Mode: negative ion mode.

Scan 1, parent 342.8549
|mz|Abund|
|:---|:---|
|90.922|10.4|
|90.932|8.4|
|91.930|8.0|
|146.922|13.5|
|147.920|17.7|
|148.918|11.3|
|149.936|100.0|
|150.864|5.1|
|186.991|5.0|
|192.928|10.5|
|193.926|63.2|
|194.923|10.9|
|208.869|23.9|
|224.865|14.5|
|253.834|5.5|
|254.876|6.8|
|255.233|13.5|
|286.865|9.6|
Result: Reads as inorganic or metal-containing ion. Retention 3.9 min. CE 21.5.

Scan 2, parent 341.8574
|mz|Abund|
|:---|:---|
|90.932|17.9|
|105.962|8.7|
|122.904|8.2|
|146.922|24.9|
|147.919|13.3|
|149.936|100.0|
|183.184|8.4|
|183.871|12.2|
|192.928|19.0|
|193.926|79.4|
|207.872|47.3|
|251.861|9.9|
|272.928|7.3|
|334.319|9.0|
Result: Reads as inorganic or metal-containing ion. Retention 3.9 min. CE 21.5.

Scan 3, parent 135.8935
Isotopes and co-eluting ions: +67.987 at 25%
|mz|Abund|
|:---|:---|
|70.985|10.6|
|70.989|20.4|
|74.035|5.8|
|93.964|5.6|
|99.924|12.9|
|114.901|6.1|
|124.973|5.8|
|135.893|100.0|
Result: Reads as inorganic or metal-containing ion. Retention 3.9 min. CE 21.5.

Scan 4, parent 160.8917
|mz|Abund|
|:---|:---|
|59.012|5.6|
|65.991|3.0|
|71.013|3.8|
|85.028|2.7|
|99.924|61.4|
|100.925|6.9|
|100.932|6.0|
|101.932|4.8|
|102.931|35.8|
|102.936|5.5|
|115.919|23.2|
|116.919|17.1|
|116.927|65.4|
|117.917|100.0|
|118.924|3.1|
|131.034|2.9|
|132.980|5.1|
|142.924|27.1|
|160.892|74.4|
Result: Reads as inorganic or metal-containing ion. The spectrum may be mixed. Retention 3.9 min. CE 21.5.

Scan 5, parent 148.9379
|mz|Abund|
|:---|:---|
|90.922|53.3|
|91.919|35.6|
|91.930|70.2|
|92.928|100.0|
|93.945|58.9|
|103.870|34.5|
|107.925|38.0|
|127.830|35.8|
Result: Reads as inorganic or metal-containing ion. The spectrum may be mixed. Retention 3.9 min. CE 21.5.

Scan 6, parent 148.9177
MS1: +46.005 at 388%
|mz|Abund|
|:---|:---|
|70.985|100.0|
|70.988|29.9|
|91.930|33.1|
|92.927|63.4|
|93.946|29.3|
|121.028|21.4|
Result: Reads as inorganic or metal-containing ion. Retention 3.9 min. CE 21.5.

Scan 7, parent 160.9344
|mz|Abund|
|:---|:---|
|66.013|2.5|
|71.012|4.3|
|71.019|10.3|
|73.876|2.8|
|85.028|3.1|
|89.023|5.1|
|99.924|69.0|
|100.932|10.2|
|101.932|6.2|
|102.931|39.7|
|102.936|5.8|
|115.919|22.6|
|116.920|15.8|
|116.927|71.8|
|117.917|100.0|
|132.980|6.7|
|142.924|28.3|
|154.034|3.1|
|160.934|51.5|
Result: Reads as inorganic or metal-containing ion. The spectrum may be mixed. Retention 3.9 min. CE 21.5.

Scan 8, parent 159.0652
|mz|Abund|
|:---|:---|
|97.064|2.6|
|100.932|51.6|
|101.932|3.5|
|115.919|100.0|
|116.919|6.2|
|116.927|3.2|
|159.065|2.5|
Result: Reads as inorganic or metal-containing ion. The spectrum may be mixed. Retention 3.9 min. CE 21.5.

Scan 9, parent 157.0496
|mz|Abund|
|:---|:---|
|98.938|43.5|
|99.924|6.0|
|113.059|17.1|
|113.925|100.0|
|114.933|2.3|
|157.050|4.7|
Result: Reads as inorganic or metal-containing ion. The spectrum may be mixed. Retention 3.9 min. CE 21.5.

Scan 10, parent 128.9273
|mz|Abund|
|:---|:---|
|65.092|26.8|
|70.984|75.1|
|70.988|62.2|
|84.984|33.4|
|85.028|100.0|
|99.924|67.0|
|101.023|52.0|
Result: Reads as inorganic or metal-containing ion. The spectrum may be mixed. Retention 3.9 min. CE 21.5.

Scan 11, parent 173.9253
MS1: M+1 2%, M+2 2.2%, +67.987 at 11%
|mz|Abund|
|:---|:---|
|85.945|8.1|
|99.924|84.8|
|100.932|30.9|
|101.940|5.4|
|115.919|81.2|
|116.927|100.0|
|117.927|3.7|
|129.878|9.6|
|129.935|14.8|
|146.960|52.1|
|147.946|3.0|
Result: Reads as inorganic or metal-containing ion. Retention 3.9 min. CE 21.5.

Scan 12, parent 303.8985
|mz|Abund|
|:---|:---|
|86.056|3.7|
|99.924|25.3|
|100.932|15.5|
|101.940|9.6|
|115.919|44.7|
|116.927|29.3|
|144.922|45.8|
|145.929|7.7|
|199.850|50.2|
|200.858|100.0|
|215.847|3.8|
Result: Reads as inorganic or metal-containing ion. Retention 3.9 min. CE 21.5.

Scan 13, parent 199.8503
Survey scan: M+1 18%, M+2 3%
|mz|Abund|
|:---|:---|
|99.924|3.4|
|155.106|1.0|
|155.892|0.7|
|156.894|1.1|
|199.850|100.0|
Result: Reads as inorganic or metal-containing ion. Retention 3.9 min. CE 21.5.

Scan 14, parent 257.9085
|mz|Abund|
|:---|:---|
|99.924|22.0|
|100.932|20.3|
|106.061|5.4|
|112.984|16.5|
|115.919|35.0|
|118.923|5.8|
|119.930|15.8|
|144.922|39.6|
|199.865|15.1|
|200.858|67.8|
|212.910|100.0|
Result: Reads as inorganic or metal-containing ion. Retention 3.9 min. CE 21.5.

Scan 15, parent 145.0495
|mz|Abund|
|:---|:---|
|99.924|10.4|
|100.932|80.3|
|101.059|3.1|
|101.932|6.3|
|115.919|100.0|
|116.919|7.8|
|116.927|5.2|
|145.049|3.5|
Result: Reads as inorganic or metal-containing ion. The spectrum may be mixed. Retention 3.9 min. CE 21.5.

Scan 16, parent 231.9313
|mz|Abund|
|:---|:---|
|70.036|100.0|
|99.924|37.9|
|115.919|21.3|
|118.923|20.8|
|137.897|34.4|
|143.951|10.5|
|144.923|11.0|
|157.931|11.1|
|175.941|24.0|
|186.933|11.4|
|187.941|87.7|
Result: Reads as inorganic or metal-containing ion. Retention 3.9 min. CE 21.5.

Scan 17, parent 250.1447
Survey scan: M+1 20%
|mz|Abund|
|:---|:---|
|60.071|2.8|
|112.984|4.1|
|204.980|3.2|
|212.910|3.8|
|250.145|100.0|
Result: Reads as inorganic or metal-containing ion. This scan alone may not settle the call. Retention 3.9 min. CE 21.5.

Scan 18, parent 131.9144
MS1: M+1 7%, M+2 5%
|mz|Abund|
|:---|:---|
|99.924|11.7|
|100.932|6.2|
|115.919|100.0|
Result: Reads as inorganic or metal-containing ion. This scan alone may not settle the call. Retention 3.9 min. CE 21.5.

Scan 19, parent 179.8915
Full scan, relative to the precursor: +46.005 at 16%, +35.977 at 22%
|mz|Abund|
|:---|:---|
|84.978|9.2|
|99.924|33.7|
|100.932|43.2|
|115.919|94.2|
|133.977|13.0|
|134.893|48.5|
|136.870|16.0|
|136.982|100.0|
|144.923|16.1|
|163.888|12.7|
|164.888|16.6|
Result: Reads as inorganic or metal-containing ion. Retention 3.9 min. CE 21.5.

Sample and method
Species: Solanum lycopersicum
Acquired on: Thermo Q Exactive Plus Orbitrap
Preparation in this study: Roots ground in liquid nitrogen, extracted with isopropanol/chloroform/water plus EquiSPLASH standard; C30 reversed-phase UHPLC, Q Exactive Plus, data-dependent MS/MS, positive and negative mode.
Sample metadata: treatment: control (no waterlogging); method: C30 reversed phase, negative mode; extract: isopropanol/chloroform/methanol lipid extraction; strain: Moneymaker; material: roots
Dataset: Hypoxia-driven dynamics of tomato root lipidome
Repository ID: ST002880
